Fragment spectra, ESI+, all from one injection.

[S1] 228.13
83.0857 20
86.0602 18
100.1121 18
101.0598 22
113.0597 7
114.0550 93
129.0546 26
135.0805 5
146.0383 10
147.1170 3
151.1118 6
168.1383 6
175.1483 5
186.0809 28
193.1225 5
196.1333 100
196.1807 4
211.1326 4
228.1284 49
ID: By mass alone: 168.1383 C10H18NO+, 151.1118 C10H15O+, 101.0598 C5H9O2+, 100.1121 C6H14N+, 86.0602 C4H8NO+. It comes off at 6.4 min.

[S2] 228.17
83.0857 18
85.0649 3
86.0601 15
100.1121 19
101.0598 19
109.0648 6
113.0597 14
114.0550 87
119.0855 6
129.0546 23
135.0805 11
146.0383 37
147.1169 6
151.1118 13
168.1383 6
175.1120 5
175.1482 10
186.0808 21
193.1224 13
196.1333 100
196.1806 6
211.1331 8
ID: By mass alone: 168.1383 C10H18NO+, 151.1118 C10H15O+, 114.0550 C5H8NO2+, 113.0597 C6H9O2+, 109.0648 C7H9O+, 101.0598 C5H9O2+, 100.1121 C6H14N+, 86.0601 C4H8NO+, 83.0857 C6H11+. It comes off at 6.4 min.

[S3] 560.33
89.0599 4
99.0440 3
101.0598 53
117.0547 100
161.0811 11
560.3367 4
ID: By mass alone: 161.0811 C7H13O4+, 117.0547 C5H9O3+, 101.0598 C5H9O2+. It comes off at 6.4 min.

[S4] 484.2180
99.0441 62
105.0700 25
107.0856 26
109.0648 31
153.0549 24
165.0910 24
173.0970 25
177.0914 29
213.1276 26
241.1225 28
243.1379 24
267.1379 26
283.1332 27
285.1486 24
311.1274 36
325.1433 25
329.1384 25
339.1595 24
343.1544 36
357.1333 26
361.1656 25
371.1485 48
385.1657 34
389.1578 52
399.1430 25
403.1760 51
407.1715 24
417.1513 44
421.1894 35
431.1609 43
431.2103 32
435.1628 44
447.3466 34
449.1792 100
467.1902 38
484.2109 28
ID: By mass alone: 153.0549 C8H9O3+, 109.0648 C7H9O+, 107.0856 C8H11+, 105.0700 C8H9+, 99.0441 C5H7O2+. It comes off at 6.4 min.

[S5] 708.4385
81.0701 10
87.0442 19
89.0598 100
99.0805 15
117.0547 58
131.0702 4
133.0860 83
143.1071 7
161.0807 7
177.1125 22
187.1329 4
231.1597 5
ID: By mass alone: 143.1071 C8H15O2+, 133.0860 C6H13O3+, 117.0547 C5H9O3+, 99.0805 C6H11O+, 89.0598 C4H9O2+, 87.0442 C4H7O2+, 81.0701 C6H9+. Often a marker: 133.0860 (polyethylene glycol unit), 89.0598 (polyethylene glycol unit); isomers are possible. It comes off at 6.4 min.

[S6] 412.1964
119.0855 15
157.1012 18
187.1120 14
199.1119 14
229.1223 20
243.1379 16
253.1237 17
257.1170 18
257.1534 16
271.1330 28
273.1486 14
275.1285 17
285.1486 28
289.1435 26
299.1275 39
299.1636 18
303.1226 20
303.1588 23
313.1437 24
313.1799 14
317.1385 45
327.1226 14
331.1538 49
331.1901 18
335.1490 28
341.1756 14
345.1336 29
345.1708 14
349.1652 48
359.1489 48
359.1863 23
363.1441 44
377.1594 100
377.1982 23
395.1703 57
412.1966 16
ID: By mass alone: 157.1012 C12H13+, 119.0855 C9H11+. It comes off at 6.5 min.

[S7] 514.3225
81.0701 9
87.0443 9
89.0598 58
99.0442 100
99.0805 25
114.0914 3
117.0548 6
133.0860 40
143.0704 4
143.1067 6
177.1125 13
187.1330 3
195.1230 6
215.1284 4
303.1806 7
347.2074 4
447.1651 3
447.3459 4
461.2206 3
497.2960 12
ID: By mass alone: 143.1067 C8H15O2+, 133.0860 C6H13O3+, 117.0548 C5H9O3+, 99.0805 C6H11O+, 99.0442 C5H7O2+, 89.0598 C4H9O2+, 87.0443 C4H7O2+, 81.0701 C6H9+. Often a marker: 133.0860 (polyethylene glycol unit), 89.0598 (polyethylene glycol unit); isomers are possible. It comes off at 6.5 min.

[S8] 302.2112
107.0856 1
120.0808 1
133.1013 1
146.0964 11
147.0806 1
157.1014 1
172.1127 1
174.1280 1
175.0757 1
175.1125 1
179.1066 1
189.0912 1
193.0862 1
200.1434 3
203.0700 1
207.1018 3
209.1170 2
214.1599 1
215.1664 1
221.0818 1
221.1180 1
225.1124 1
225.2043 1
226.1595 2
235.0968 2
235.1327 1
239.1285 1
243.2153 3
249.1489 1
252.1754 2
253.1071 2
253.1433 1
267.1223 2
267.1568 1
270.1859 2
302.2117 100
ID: By mass alone: 174.1280 C12H16N+, 172.1127 C12H14N+, 157.1014 C12H13+, 146.0964 C10H12N+, 133.1013 C10H13+, 120.0808 C8H10N+, 107.0856 C8H11+. It comes off at 6.5 min.

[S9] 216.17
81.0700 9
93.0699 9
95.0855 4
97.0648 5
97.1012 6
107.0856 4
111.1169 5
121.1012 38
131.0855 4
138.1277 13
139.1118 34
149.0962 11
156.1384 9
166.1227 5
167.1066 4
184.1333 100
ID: By mass alone: 156.1384 C9H18NO+, 139.1118 C9H15O+, 138.1277 C9H16N+, 111.1169 C8H15+, 97.1012 C7H13+, 81.0700 C6H9+. It comes off at 6.5 min.

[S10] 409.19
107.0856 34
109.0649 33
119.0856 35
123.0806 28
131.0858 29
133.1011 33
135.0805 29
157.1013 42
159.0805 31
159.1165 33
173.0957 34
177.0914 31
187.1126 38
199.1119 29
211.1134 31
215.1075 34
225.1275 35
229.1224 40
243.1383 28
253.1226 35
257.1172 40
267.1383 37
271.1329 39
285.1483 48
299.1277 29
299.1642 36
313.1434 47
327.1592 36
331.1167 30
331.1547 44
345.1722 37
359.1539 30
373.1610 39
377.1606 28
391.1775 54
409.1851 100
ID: Probably not a sample metabolite as such: calcium adduct ion, CaC17H36NO5Cl+. Confidence 0.63. It comes off at 6.5 min.

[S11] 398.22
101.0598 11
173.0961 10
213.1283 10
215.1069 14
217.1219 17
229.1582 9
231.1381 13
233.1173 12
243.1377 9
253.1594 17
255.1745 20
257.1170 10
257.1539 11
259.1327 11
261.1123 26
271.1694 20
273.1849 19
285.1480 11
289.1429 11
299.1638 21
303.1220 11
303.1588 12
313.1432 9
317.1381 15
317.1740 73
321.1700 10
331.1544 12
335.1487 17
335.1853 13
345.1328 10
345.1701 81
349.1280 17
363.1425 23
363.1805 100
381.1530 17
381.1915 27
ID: By mass alone: 101.0598 C5H9O2+. It comes off at 6.5 min.

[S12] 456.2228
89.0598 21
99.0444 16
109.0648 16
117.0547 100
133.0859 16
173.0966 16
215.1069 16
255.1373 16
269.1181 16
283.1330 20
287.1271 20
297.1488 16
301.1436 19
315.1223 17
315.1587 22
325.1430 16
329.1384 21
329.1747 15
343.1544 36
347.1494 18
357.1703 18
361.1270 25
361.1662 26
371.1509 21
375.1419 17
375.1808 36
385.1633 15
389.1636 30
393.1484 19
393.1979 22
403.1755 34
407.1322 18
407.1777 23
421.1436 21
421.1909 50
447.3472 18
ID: By mass alone: 133.0859 C6H13O3+, 117.0547 C5H9O3+, 109.0648 C7H9O+, 99.0444 C5H7O2+, 89.0598 C4H9O2+. Often a marker: 133.0859 (polyethylene glycol unit), 89.0598 (polyethylene glycol unit); isomers are possible. It comes off at 6.5 min.

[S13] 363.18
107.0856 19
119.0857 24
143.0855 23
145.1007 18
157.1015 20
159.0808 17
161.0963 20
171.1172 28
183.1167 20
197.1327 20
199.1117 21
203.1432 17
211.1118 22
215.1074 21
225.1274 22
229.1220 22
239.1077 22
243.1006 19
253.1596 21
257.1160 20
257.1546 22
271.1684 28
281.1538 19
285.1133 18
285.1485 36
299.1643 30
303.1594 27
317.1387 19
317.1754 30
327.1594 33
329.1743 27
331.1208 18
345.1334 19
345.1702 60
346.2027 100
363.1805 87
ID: By mass alone: 171.1172 C13H15+, 157.1015 C12H13+, 145.1007 C11H13+, 143.0855 C11H11+, 119.0857 C9H11+, 107.0856 C8H11+. It comes off at 6.5 min.

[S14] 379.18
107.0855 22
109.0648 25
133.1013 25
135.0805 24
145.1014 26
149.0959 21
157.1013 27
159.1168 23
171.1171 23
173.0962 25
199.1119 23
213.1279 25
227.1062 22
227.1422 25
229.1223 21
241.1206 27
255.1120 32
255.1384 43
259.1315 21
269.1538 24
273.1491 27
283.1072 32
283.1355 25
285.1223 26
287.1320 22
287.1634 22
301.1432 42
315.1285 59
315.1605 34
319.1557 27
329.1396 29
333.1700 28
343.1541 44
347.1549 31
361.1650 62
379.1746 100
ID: Probably not a sample metabolite as such: calcium adduct ion, CaC16H34NO4Cl+. Confidence 0.51. It comes off at 6.5 min.

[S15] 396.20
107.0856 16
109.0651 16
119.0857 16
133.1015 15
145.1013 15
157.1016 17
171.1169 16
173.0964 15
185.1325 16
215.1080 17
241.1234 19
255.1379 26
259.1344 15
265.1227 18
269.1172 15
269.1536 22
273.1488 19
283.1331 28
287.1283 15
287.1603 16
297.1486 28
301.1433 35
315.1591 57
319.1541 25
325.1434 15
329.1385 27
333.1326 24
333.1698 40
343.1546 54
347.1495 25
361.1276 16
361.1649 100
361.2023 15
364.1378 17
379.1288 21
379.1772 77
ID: By mass alone: 171.1169 C13H15+, 157.1016 C12H13+, 145.1013 C11H13+, 133.1015 C10H13+, 119.0857 C9H11+, 109.0651 C7H9O+, 107.0856 C8H11+. It comes off at 6.5 min.

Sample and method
Source given for the study: environmental samples
MS platform: Q Exactive
Run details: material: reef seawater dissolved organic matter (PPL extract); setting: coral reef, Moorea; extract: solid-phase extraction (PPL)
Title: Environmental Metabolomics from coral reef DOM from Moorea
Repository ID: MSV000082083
